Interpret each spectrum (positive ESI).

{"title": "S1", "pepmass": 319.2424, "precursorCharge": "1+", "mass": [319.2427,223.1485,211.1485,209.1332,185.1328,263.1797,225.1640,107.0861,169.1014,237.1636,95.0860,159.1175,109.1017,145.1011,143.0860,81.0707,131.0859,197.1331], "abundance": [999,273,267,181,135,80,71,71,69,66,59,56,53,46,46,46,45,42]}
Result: Ion formula probably C24H31+. Estimated probability 0.72. Observed at 348 s.
Fragment ions: 81.0707: C6H9+; 95.0860: C7H11+; 107.0861: C8H11+; 109.1017: C8H13+; 131.0859: C10H11+; 143.0860: C11H11+; 145.1011: C11H13+; 159.1175: C12H15+; 169.1014: C13H13+; 185.1328: C14H17+; 197.1331: C15H17+; 209.1332: C16H17+; 211.1485: C16H19+; 223.1485: C17H19+; 225.1640: C17H21+; 237.1636: C18H21+; 263.1797: C20H23+; 319.2427: precursor

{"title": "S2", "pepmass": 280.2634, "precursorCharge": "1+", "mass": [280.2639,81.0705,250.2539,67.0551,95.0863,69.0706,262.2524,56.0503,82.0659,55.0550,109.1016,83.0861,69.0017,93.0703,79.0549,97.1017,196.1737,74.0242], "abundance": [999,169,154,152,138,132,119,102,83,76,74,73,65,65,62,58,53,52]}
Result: Tentatively the lipid SPB 18:2;O2 (C18H35NO2, [M+H-H2O]+). Estimated probability 0.65. Observed at 329 s.
Fragment ions: 55.0550: C4H7+; 56.0503: C3H6N+; 67.0551: C5H7+; 69.0706: C5H9+; 79.0549: C6H7+; 81.0705: C6H9+; 82.0659: C5H8N+; 83.0861: C6H11+; 93.0703: C7H9+; 95.0863: C7H11+; 97.1017: C7H13+; 109.1016: C8H13+; 250.2539: C17H32N+; 280.2639: precursor

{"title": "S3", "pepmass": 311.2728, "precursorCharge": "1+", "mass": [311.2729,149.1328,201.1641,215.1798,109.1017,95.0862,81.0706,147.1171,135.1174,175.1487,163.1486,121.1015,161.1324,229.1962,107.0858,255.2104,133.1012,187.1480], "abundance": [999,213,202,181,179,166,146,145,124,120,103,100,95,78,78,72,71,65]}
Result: Precursor loses C4H8 to 255.2104. Tentative formulas, best first: C23H35+ (score 0.67, explains 96%). If C23H35+: fragments: 229.1962 C17H25+, 215.1798 C16H23+, 201.1641 C15H21+, 187.1480 C14H19+, 175.1487 C13H19+, 163.1486 C12H19+, 161.1324 C12H17+, 149.1328 C11H17+, 147.1171 C11H15+, 135.1174 C10H15+, 133.1012 C10H13+, 121.1015 C9H13+, 109.1017 C8H13+, 107.0858 C8H11+, 95.0862 C7H11+, 81.0706 C6H9+. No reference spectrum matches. Observed at 345 s.

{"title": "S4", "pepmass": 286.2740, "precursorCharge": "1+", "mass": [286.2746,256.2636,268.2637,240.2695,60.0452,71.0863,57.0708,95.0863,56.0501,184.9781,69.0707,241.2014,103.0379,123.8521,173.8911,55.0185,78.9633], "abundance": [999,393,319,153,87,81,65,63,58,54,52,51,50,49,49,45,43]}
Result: Likely formula C17H35NO2 ([M+H]+, ion C17H36NO2+). Estimated probability 0.70. Observed at 352 s.
Fragment ions: 55.0185: C3H3O+; 56.0501: C3H6N+; 57.0708: C4H9+; 60.0452: C2H6NO+; 69.0707: C5H9+; 71.0863: C5H11+; 95.0863: C7H11+; 240.2695: C16H34N+; 256.2636: C16H34NO+; 268.2637: C17H34NO+; 286.2746: precursor
Possible structures for C17H35NO2 [M+H]+ (probability): 3-dehydro-15-methylhexadecasphinganine, CC(C)CCCCCCCCCCCC(=O)C(N)CO (14%); 2-amino-1-hydroxyheptadecan-3-one, CCCCCCCCCCCCCCC(=O)C(N)CO (4%); something else (82%)

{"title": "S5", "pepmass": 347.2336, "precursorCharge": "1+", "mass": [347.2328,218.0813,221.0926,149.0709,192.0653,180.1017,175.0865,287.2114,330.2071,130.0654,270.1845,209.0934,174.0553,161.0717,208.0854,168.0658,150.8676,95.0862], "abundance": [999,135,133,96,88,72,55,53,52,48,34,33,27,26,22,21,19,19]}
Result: Likely formula C20H30N2O3 ([M+H]+, ion C20H31N2O3+). Estimated probability 0.87. Observed at 300 s.
Fragment ions: 95.0862: C7H11+; 130.0654: C9H8N+; 149.0709: C8H9N2O+; 161.0717: C9H9N2O+; 168.0658: C8H10NO3+; 174.0553: C10H8NO2+; 175.0865: C10H11N2O+; 180.1017: C10H14NO2+; 192.0653: C10H10NO3+; 208.0854: C10H12N2O3+•; 209.0934: C10H13N2O3+; 218.0813: C12H12NO3+; 221.0926: C11H13N2O3+; 330.2071: C20H28NO3+; 347.2328: precursor

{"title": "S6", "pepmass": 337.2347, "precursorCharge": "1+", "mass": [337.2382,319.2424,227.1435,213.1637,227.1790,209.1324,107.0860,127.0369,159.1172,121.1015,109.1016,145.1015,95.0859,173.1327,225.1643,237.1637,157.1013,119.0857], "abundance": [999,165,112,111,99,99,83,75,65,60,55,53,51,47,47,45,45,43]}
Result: Ion formula probably C20H33O4+. Estimated probability 0.71. Observed at 332 s.
Fragment ions: 95.0859: C7H11+; 107.0860: C8H11+; 109.1016: C8H13+; 119.0857: C9H11+; 121.1015: C9H13+; 145.1015: C11H13+; 157.1013: C12H13+; 159.1172: C12H15+; 173.1327: C13H17+; 225.1643: C17H21+; 237.1637: C18H21+; 337.2382: precursor

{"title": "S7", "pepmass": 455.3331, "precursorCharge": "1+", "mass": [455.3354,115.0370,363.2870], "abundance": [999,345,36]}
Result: Likely formula C24H48O6 ([M+Na]+, ion C24H48NaO6+). Class: Fatty Acyls. This scan alone may not settle the call. Estimated probability 0.92. Observed at 419 s.
Fragment ions: 115.0370: C3H8NaO3+; 363.2870: C21H40NaO3+; 455.3354: precursor
Possible structures for C24H48O6 [M+Na]+ (probability): 2-hydroxypropyl 3-(2,3-dihydroxypropoxy)octadecanoate, CCCCCCCCCCCCCCCC(CC(=O)OCC(C)O)OCC(O)CO (4%); CC(C)CCCCCCCCCCCCCCC(=O)OCC(O)COCC(O)CO (4%); something else (92%)

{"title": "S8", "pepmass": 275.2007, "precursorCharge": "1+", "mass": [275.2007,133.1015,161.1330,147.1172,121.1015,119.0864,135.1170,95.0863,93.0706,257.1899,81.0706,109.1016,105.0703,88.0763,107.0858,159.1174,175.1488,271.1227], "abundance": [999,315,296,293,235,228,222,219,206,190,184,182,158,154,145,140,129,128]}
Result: Precursor loses H2O to 257.1899. Fragments with one fitting formula: 161.1330 C12H17+, 159.1174 C12H15+, 147.1172 C11H15+, 135.1170 C10H15+, 133.1015 C10H13+, 121.1015 C9H13+, 119.0864 C9H11+, 109.1016 C8H13+, 107.0858 C8H11+, 105.0703 C8H9+, 95.0863 C7H11+, 93.0706 C7H9+, 81.0706 C6H9+. Formula: undetermined. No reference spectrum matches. Observed at 342 s.

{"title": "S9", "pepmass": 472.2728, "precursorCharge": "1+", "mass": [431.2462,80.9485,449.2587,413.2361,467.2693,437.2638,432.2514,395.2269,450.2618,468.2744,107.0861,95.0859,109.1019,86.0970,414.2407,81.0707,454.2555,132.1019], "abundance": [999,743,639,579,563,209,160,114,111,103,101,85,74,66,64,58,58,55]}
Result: Fragments with one fitting formula: 109.1019 C8H13+, 107.0861 C8H11+, 95.0859 C7H11+, 86.0970 C5H12N+. Formula: undetermined. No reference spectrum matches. Observed at 322 s.

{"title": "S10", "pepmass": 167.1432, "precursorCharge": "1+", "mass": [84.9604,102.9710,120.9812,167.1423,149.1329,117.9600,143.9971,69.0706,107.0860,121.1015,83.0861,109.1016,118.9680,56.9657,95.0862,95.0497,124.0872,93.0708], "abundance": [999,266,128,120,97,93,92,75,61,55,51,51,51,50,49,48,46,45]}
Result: The ion is C11H19O+. Some main peaks are unassigned, so the spectrum may be mixed. Observed at 418 s.

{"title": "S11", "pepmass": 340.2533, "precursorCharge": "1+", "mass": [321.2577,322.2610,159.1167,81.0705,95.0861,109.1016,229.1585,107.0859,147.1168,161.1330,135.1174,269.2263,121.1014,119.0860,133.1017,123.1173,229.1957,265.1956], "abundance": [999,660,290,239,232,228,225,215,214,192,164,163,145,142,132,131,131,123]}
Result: Fragments with one fitting formula: 161.1330 C12H17+, 147.1168 C11H15+, 135.1174 C10H15+, 133.1017 C10H13+, 123.1173 C9H15+, 121.1014 C9H13+, 119.0860 C9H11+, 109.1016 C8H13+, 107.0859 C8H11+, 95.0861 C7H11+, 81.0705 C6H9+. Formula: undetermined. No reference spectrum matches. Observed at 327 s.

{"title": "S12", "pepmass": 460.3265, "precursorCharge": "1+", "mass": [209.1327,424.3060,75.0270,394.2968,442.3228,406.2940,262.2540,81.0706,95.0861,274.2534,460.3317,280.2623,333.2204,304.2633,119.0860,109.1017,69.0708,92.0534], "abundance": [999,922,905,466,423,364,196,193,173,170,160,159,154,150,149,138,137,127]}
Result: The ion is C24H46NO7+. This scan alone may not settle the call. Estimated probability 0.91. Observed at 320 s.
Fragment ions: 69.0708: C5H9+; 81.0706: C6H9+; 95.0861: C7H11+; 109.1017: C8H13+; 119.0860: C9H11+; 209.1327: C16H17+; 262.2540: C18H32N+; 394.2968: C23H40NO4+; 424.3060: C24H42NO5+; 460.3317: precursor

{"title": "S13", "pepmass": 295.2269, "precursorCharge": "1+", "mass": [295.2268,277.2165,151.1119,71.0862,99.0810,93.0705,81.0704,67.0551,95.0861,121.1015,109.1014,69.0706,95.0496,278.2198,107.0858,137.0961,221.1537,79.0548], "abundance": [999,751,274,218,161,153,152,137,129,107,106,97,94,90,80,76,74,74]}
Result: Likely formula C18H30O3 ([M+H]+, ion C18H31O3+). Estimated probability 0.96. Observed at 360 s.
Fragment ions: 67.0551: C5H7+; 69.0706: C5H9+; 71.0862: C5H11+; 79.0548: C6H7+; 81.0704: C6H9+; 93.0705: C7H9+; 95.0496: C6H7O+; 95.0861: C7H11+; 99.0810: C6H11O+; 107.0858: C8H11+; 109.1014: C8H13+; 121.1015: C9H13+; 137.0961: C9H13O+; 151.1119: C10H15O+; 221.1537: C14H21O2+; 277.2165: C18H29O2+; 295.2268: precursor

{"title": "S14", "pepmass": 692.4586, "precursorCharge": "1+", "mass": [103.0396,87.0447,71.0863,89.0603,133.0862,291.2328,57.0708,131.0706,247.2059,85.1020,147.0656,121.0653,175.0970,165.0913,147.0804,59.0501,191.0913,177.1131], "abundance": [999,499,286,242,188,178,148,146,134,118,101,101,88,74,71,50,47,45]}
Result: [M+NH4]+ of C35H62O12; a weak lead is CCCCCCCCCc1ccc(OCCOCCOCCOCCOCCOCCOCCOCCOCCOCC(=O)O)cc1 or something close to it. Estimated probability 0.53. Observed at 412 s.
Fragment ions: 57.0708: C4H9+; 59.0501: C3H7O+; 71.0863: C5H11+; 85.1020: C6H13+; 87.0447: C4H7O2+; 89.0603: C4H9O2+; 103.0396: C4H7O3+; 121.0653: C8H9O+; 131.0706: C6H11O3+; 133.0862: C6H13O3+; 147.0656: C6H11O4+; 147.0804: C10H11O+; 165.0913: C10H13O2+; 175.0970: C8H15O4+; 177.1131: C8H17O4+; 191.0913: C8H15O5+; 247.2059: C17H27O+; 291.2328: C19H31O2+
Possible structures for C35H62O12 [M+NH4]+ (probability): CCCCCCCCCc1ccc(OCCOCCOCCOCCOCCOCCOCCOCCOCCOCC(=O)O)cc1 (42%); CCC(C)CCC(CC)c1ccc(OCCOCCOCCOCCOCCOCCOCCOCCOCCOCC(=O)O)cc1 (6%); something else (52%)

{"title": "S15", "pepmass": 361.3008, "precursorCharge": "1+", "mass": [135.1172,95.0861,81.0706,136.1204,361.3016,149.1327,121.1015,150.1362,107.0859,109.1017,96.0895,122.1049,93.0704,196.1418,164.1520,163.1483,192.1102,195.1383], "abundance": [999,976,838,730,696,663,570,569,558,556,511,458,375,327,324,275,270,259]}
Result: Fragments with one fitting formula: 149.1327 C11H17+, 135.1172 C10H15+, 121.1015 C9H13+, 109.1017 C8H13+, 107.0859 C8H11+, 95.0861 C7H11+, 93.0704 C7H9+, 81.0706 C6H9+. Formula: undetermined. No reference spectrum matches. Observed at 406 s.

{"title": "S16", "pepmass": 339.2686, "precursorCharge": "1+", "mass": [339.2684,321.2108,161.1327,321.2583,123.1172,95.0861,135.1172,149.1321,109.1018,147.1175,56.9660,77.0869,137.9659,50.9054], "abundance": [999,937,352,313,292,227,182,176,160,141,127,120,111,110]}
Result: Ion formula probably C24H35O+. This scan alone may not settle the call. Estimated probability 0.79. Observed at 415 s.
Fragment ions: 95.0861: C7H11+; 109.1018: C8H13+; 123.1172: C9H15+; 135.1172: C10H15+; 147.1175: C11H15+; 149.1321: C11H17+; 161.1327: C12H17+; 321.2583: C24H33+; 339.2684: precursor

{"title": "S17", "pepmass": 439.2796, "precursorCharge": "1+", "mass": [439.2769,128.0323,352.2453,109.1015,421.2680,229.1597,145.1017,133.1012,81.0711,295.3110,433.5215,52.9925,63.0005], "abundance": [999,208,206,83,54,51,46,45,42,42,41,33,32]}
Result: Ion formula probably C21H40N2NaO6+. This scan alone may not settle the call. Estimated probability 0.69. Observed at 361 s.
Fragment ions: 81.0711: C6H9+; 109.1015: C8H13+; 128.0323: C3H7NNaO3+; 133.1012: C10H13+; 145.1017: C11H13+; 229.1597: C16H21O+; 421.2680: C21H38N2NaO5+; 439.2769: precursor

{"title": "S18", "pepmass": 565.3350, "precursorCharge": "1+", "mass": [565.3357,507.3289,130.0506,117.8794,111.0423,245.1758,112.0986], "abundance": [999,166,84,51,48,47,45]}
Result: Likely formula C29H50O9 ([M+Na]+, ion C29H50NaO9+). This scan alone may not settle the call. Estimated probability 0.92. Observed at 414 s.
Fragment ions: 111.0423: C4H8NaO2+; 245.1758: C13H25O4+; 507.3289: C27H48NaO7+; 565.3357: precursor
Possible structures for C29H50O9 [M+Na]+ (probability): CCCCCCC(C)(C)c1ccc(OCCOCCOCCOCCOCCOCCOCC(=O)O)cc1 (in silico) (8%); CCC(C)CCC(CC)c1ccc(OCCOCCOCCOCCOCCOCCOCC(=O)O)cc1 (4%); something else (88%)

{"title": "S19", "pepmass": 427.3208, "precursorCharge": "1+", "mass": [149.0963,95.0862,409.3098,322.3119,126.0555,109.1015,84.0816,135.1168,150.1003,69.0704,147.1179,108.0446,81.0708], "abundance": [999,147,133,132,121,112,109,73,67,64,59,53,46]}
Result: Fragments with one fitting formula: 149.0963 C10H13O+, 135.1168 C10H15+, 126.0555 C6H8NO2+, 109.1015 C8H13+, 108.0446 C6H6NO+, 95.0862 C7H11+, 84.0816 C5H10N+, 69.0704 C5H9+. Formula: undetermined. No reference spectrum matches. Observed at 356 s.

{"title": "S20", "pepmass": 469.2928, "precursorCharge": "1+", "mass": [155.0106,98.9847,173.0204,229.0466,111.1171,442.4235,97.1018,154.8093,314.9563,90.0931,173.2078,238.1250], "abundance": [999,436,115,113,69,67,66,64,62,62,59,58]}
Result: Tentatively the lipid LPG O-16:1 (C22H45O8P, [M+H]+). Estimated probability 0.68. Observed at 397 s.
Fragment ions: 97.1018: C7H13+; 98.9847: H4O4P+; 111.1171: C8H15+; 155.0106: C3H8O5P+

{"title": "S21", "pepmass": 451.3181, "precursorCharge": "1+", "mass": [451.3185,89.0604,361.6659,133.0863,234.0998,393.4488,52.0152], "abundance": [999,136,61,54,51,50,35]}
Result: The ion is C28H44NaO3+. Another ion of the same compound would help confirm this. Observed at 426 s.

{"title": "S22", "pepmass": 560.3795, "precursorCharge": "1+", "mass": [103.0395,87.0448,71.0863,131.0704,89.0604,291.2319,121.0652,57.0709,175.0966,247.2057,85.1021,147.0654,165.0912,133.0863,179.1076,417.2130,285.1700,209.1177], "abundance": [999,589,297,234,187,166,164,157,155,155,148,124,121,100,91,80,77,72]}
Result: [M+NH4]+ of C29H50O9; a weak lead is CCCCCCCCCc1ccc(OCCOCCOCCOCCOCCOCCOCC(=O)O)cc1 or something close to it. Estimated probability 0.52. Observed at 413 s.
Fragment ions: 57.0709: C4H9+; 71.0863: C5H11+; 85.1021: C6H13+; 87.0448: C4H7O2+; 89.0604: C4H9O2+; 103.0395: C4H7O3+; 121.0652: C8H9O+; 131.0704: C6H11O3+; 133.0863: C6H13O3+; 147.0654: C6H11O4+; 165.0912: C10H13O2+; 175.0966: C8H15O4+; 179.1076: C11H15O2+; 209.1177: C12H17O3+; 247.2057: C17H27O+; 285.1700: C15H25O5+; 291.2319: C19H31O2+; 417.2130: C20H33O9+
Possible structures for C29H50O9 [M+NH4]+ (probability): CCCCCCCCCc1ccc(OCCOCCOCCOCCOCCOCCOCC(=O)O)cc1 (36%); CCC(C)CCC(CC)c1ccc(OCCOCCOCCOCCOCCOCCOCC(=O)O)cc1 (8%); something else (56%)

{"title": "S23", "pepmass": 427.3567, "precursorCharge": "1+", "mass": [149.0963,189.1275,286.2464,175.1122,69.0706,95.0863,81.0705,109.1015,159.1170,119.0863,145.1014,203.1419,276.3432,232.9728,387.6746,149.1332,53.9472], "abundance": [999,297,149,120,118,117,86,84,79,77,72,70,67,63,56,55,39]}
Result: Likely formula C29H46O2 ([M+H]+, ion C29H47O2+). Estimated probability 0.82. Observed at 334 s.
Fragment ions: 69.0706: C5H9+; 81.0705: C6H9+; 95.0863: C7H11+; 109.1015: C8H13+; 119.0863: C9H11+; 145.1014: C11H13+; 149.0963: C10H13O+; 149.1332: C11H17+; 159.1170: C12H15+; 175.1122: C12H15O+; 189.1275: C13H17O+
Possible structures for C29H46O2 [M+H]+ (probability): CC(C)=CCCC(C)=CCCC(C)CCCC1(C)CCc2c(C)c(O)c(C)c(C)c2O1 (14%); CC(=CCCC1(C)CCc2c(C)cc(C)c(C)c2O1)CCC=C(C)CCCC(C)CO (in silico) (9%); something else (77%)

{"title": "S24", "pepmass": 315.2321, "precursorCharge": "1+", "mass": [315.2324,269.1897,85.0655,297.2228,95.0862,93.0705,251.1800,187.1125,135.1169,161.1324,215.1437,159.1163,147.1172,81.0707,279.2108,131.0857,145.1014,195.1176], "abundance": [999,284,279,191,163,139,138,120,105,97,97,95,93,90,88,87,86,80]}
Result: The ion is C21H31O2+. Estimated probability 1.00. Observed at 317 s.
Fragment ions: 81.0707: C6H9+; 85.0655: C5H9O+; 93.0705: C7H9+; 95.0862: C7H11+; 131.0857: C10H11+; 135.1169: C10H15+; 145.1014: C11H13+; 147.1172: C11H15+; 159.1163: C12H15+; 161.1324: C12H17+; 187.1125: C13H15O+; 215.1437: C15H19O+; 251.1800: C19H23+; 279.2108: C21H27+; 297.2228: C21H29O+; 315.2324: precursor
Possible structures (probability): Alfaxalone, CC(=O)C1CCC2C3CCC4CC(O)CCC4(C)C3C(=O)CC12C as [M+H-H2O]+ (34%); 5beta-pregn-11-ene-3,20-dione, CC(=O)C1CCC2C3CCC4CC(=O)CCC4(C)C3C=CC12C as [M+H]+ (16%); 7alpha-hydroxypregnenolone, CC(=O)C1CCC2C3C(O)C=C4CC(O)CCC4(C)C3CCC12C as [M+H-H2O]+ (5%); CCOC1=CC2=CCC3C4CCC(=O)C4(C)CCC3C2(C)CC1 as [M+H]+ (3%); something else (42%)

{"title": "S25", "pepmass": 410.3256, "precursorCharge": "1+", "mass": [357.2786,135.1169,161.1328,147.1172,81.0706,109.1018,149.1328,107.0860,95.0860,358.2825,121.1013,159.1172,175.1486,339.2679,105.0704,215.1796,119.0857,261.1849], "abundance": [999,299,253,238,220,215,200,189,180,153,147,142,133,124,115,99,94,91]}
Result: Likely Deoxycholic acid, CC(CCC(=O)O)C1CCC2C3CCC4CC(O)CCC4(C)C3CC(O)C12C or a close isomer (C24H40O4, [M+NH4]+). Estimated probability 0.82. Observed at 308 s.
Fragment ions: 81.0706: C6H9+; 95.0860: C7H11+; 105.0704: C8H9+; 107.0860: C8H11+; 109.1018: C8H13+; 119.0857: C9H11+; 121.1013: C9H13+; 135.1169: C10H15+; 147.1172: C11H15+; 149.1328: C11H17+; 159.1172: C12H15+; 161.1328: C12H17+; 175.1486: C13H19+; 215.1796: C16H23+; 357.2786: C24H37O2+
Possible structures for C24H40O4 [M+NH4]+ (probability): Deoxycholic acid, CC(CCC(=O)O)C1CCC2C3CCC4CC(O)CCC4(C)C3CC(O)C12C (25%); Hyodeoxycholic acid, CC(CCC(=O)O)C1CCC2C3CC(O)C4CC(O)CCC4(C)C3CCC12C (8%); ChenoDeoxyCholic acid, CC(CCC(=O)O)C1CCC2C3C(O)CC4CC(O)CCC4(C)C3CCC12C (8%); CC(CCC(=O)O)C1CCC2C3CCC4CC(O)CCC4(C)C3C(O)CC12C (4%); 11beta,12beta-Dihydroxy-5beta-cholan-24-oic Acid, CC(CCC(=O)O)C1CCC2C3CCC4CCCCC4(C)C3C(O)C(O)C12C (4%); something else (51%)

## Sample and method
Organism or sample type: Rattus norvegicus
Mass spectrometer: Q Exactive
Sample: extract: methanol-water methanol-water (1:1); method: C18 reverse phase, positive mode, Q Exactive; latitude and longitude as deposited: 42.06 N, 87.67 W; sleep: sleep deprivation; material: feces; time: time point 3; strain: Sprague Dawley; treatment: prebiotic diet (GOS and polydextrose)
Study: ONR Primary - Stool and Plasma
